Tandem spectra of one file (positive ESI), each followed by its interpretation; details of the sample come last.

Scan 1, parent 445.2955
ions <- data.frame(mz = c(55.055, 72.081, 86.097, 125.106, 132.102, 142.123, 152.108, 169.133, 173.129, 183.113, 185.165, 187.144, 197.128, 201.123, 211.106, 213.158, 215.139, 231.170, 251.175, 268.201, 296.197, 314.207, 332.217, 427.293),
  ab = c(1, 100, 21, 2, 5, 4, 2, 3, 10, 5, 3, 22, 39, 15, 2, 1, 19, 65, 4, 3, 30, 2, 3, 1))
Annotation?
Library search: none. No confident formula. Low-mass fragments fit 86.097 C5H12N+, 72.081 C4H10N+. Observed at 3.1 min.

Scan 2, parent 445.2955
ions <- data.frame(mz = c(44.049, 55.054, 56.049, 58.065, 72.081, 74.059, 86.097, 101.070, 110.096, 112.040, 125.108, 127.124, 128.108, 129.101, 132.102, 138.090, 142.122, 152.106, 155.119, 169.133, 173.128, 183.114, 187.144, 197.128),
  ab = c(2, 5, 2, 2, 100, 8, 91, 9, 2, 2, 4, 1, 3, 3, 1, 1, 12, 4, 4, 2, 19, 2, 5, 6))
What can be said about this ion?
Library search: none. No confident formula. Low-mass fragments fit 101.070 C4H9N2O+, 86.097 C5H12N+, 74.059 C3H8NO+, 72.081 C4H10N+. Observed at 3.1 min.

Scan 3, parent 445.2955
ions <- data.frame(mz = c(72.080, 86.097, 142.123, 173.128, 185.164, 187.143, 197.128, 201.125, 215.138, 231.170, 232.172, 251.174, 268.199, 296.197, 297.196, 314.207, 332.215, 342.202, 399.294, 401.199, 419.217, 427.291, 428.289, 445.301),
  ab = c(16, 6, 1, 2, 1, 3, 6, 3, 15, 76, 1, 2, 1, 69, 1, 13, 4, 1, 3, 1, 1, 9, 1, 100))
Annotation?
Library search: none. No confident formula. Low-mass fragments fit 86.097 C5H12N+, 72.080 C4H10N+. Observed at 3.2 min.

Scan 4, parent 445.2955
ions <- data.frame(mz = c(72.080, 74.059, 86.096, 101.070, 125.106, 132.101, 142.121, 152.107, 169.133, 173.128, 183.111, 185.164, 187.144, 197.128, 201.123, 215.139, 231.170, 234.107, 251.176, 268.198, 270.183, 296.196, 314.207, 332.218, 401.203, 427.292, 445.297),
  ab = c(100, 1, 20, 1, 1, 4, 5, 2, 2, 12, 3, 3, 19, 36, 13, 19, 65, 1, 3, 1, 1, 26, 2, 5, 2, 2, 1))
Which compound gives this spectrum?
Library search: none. No confident formula. Low-mass fragments fit 86.096 C5H12N+, 72.080 C4H10N+. Observed at 3.2 min.

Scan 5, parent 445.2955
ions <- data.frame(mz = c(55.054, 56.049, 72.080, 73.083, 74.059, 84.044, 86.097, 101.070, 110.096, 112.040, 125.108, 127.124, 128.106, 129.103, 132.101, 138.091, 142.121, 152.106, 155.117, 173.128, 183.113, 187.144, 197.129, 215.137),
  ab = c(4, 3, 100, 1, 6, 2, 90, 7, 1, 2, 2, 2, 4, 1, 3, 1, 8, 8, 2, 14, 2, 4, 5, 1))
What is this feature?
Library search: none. No confident formula. Low-mass fragments fit 101.070 C4H9N2O+, 86.097 C5H12N+, 74.059 C3H8NO+, 72.080 C4H10N+. Observed at 3.2 min.

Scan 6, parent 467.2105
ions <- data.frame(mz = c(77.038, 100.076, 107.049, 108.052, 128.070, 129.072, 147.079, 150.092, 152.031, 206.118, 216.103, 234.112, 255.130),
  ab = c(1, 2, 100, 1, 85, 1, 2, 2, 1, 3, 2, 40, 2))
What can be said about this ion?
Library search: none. Ranked ion formulas (unconfirmed): C25H31N4O3S+ (score 0.27, explains 97%). Observed at 3.2 min.

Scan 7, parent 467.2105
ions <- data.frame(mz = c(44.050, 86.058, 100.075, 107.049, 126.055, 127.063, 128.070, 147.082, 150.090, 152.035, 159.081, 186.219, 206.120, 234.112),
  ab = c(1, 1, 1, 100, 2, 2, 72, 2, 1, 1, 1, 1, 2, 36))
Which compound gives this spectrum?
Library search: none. Ranked ion formulas (unconfirmed): C25H31N4O3S+ (score 0.25, explains 97%). Observed at 3.2 min.

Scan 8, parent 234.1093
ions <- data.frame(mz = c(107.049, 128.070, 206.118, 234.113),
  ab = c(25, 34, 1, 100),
  assignment = c("C7H7O+", "C6H10NO2+", NA, "C13H16NO3+ (precursor)"))
What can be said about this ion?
C13H16NO3+; most likely C13H15NO3 as [M+H]+. No structure assigned. Confidence 0.84. Observed at 3.2 min.

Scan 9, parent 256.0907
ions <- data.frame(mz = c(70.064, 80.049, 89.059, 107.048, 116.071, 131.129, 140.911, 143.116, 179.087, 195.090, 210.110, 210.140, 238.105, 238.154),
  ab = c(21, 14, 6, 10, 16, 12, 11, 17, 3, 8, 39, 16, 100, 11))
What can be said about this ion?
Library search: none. No confident formula. Low-mass fragments fit 116.071 C5H10NO2+, 89.059 C4H9O2+, 80.049 C5H6N+. Observed at 3.2 min.

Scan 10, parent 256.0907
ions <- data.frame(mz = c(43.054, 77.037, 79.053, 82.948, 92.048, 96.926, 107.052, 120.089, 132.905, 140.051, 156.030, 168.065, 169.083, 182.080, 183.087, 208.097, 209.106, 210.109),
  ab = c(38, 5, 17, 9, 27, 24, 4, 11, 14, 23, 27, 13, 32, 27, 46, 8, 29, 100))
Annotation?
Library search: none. No confident formula. Low-mass fragments fit 43.054 C3H7+. Observed at 3.2 min.

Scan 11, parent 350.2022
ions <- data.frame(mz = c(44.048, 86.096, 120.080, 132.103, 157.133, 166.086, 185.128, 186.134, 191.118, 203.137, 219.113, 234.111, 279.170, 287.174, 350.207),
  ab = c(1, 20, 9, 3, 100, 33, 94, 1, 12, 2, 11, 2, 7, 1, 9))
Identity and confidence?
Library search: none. No confident formula. Low-mass fragments fit 120.080 C8H10N+, 86.096 C5H12N+. Observed at 3.2 min.

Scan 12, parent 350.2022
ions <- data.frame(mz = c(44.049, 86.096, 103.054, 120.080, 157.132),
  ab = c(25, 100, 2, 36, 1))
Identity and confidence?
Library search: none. No confident formula. Low-mass fragments fit 120.080 C8H10N+, 86.096 C5H12N+, 44.049 C2H6N+. Observed at 3.2 min.

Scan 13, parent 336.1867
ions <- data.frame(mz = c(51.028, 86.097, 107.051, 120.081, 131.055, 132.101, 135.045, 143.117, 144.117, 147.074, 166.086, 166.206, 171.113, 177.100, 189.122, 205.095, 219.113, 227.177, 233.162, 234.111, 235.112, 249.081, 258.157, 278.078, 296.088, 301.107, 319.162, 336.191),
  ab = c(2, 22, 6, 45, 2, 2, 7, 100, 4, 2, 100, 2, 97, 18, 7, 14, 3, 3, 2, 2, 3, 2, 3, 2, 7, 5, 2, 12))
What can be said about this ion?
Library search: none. No confident formula. Low-mass fragments fit 120.081 C8H10N+, 86.097 C5H12N+. Observed at 3.2 min.

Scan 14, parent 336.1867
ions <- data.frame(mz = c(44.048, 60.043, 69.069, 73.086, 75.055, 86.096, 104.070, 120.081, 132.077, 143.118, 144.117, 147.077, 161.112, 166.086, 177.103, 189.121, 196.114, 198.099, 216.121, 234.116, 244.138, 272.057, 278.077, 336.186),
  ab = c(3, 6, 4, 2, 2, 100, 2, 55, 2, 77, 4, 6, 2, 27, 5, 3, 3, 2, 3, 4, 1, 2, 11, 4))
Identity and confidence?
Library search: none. No confident formula. Low-mass fragments fit 120.081 C8H10N+, 86.096 C5H12N+, 60.043 C2H6NO+. Observed at 3.2 min.

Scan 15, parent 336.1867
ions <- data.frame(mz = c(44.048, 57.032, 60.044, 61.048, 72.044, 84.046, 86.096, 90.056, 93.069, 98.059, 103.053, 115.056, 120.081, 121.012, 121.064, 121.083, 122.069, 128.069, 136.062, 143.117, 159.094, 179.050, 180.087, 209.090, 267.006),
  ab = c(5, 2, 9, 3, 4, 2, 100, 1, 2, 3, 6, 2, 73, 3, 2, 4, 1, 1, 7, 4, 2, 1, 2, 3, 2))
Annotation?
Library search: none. No confident formula. Low-mass fragments fit 120.081 C8H10N+, 86.096 C5H12N+, 60.044 C2H6NO+. Observed at 3.2 min.

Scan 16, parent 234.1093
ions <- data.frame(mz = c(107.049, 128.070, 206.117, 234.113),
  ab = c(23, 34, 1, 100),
  assignment = c("C7H7O+", "C6H10NO2+", NA, "C13H16NO3+ (precursor)"))
Identity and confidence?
C13H16NO3+; most likely C13H15NO3 as [M+H]+. No structure assigned. Confidence 0.84. Observed at 3.2 min.

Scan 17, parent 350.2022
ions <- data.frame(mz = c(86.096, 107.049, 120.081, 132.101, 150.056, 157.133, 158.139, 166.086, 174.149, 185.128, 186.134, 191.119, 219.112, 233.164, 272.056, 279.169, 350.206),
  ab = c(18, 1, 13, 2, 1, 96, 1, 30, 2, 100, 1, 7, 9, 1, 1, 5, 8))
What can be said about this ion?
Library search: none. No confident formula. Low-mass fragments fit 120.081 C8H10N+, 86.096 C5H12N+. Observed at 3.2 min.

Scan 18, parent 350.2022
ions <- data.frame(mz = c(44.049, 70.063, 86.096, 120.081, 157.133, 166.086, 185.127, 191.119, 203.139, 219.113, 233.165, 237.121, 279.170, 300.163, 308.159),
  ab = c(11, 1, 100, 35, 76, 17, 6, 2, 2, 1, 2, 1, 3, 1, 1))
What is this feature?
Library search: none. No confident formula. Low-mass fragments fit 120.081 C8H10N+, 86.096 C5H12N+, 44.049 C2H6N+. Observed at 3.2 min.

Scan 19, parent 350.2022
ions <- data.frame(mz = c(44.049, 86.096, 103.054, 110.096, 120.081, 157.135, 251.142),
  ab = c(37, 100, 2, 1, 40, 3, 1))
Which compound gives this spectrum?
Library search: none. No confident formula. Low-mass fragments fit 120.081 C8H10N+, 86.096 C5H12N+, 44.049 C2H6N+. Observed at 3.2 min.

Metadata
Organism or sample type: Penicillium atrosanguineum
Instrument: 6545 Q-TOF LC/MS
Preparation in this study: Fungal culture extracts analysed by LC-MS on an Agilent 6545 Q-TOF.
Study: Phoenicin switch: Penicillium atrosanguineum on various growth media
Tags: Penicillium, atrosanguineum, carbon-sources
